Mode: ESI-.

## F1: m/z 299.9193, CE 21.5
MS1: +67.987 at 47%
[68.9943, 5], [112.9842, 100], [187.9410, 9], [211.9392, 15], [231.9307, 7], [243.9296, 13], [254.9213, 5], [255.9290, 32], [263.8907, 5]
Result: Likely inorganic or metal-containing ion. It comes off at 37.2 min.

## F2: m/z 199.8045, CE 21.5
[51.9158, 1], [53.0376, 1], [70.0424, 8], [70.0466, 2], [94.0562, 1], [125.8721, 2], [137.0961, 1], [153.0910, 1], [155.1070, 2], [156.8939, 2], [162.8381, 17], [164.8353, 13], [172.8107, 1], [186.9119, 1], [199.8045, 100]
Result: Likely inorganic or metal-containing ion. It comes off at 37.2 min.

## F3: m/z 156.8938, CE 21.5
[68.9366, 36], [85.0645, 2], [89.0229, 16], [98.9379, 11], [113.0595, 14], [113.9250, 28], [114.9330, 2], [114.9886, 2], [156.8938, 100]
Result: Likely inorganic or metal-containing ion. The spectrum may be mixed. It comes off at 37.2 min.

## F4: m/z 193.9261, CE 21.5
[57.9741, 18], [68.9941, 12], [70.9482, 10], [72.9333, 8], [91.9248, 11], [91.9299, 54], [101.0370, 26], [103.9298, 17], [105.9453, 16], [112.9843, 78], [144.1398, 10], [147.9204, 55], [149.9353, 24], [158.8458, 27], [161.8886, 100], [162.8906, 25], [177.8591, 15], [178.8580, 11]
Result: Likely inorganic or metal-containing ion. The spectrum may be mixed. It comes off at 37.2 min.

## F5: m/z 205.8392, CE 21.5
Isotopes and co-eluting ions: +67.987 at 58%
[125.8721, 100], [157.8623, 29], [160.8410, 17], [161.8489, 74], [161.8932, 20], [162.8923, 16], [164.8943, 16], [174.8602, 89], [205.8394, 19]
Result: Likely inorganic or metal-containing ion. It comes off at 37.3 min.

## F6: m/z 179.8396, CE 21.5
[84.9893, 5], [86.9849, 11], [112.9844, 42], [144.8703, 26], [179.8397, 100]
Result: Likely inorganic or metal-containing ion. The spectrum may be mixed. It comes off at 37.3 min.

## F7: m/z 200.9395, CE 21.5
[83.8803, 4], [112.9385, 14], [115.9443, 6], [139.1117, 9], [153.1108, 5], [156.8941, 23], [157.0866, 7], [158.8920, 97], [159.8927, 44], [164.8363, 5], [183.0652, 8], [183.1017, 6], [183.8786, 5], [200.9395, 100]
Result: Likely inorganic or metal-containing ion. The spectrum may be mixed. It comes off at 37.3 min.

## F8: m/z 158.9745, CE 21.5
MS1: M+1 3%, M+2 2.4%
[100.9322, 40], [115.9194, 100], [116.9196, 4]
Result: Likely inorganic or metal-containing ion. It comes off at 37.3 min.

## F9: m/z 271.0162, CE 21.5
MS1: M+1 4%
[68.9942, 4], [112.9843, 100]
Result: Likely inorganic or metal-containing ion. It comes off at 37.3 min.

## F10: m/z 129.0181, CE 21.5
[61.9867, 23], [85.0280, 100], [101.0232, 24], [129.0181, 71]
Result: Likely inorganic or metal-containing ion. This scan alone may not settle the call. The spectrum may be mixed. It comes off at 37.3 min.

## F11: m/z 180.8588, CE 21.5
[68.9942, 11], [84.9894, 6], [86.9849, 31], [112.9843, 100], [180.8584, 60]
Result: Likely inorganic or metal-containing ion. The spectrum may be mixed. It comes off at 37.3 min.

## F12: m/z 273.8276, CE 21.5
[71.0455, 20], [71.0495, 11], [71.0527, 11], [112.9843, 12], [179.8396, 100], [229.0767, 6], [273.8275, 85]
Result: Likely inorganic or metal-containing ion. It comes off at 37.3 min.

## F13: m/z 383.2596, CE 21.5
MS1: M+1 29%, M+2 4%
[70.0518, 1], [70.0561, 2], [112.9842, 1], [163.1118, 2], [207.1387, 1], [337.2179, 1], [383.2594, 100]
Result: C25H35O3-; most likely C25H36O3 as [M-H]-. No structure assigned. It comes off at 37.3 min.

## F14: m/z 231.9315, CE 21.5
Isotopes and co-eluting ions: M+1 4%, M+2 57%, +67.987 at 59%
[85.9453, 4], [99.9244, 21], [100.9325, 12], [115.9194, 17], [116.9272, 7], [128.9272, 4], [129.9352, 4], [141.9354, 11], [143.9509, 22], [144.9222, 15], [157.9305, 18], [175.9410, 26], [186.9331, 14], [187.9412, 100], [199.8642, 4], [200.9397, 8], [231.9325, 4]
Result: Likely inorganic or metal-containing ion. It comes off at 37.3 min.

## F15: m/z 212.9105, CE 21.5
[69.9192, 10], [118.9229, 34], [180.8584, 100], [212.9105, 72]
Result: Likely inorganic or metal-containing ion. This scan alone may not settle the call. The spectrum may be mixed. It comes off at 37.4 min.

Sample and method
Source: Solanum lycopersicum
Acquired on: Thermo Q Exactive Plus Orbitrap
Strain: Moneymaker
Method: C30 reversed phase, negative mode
Extract: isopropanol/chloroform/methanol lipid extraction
Treatment: control (no waterlogging)
Material: roots
Sample: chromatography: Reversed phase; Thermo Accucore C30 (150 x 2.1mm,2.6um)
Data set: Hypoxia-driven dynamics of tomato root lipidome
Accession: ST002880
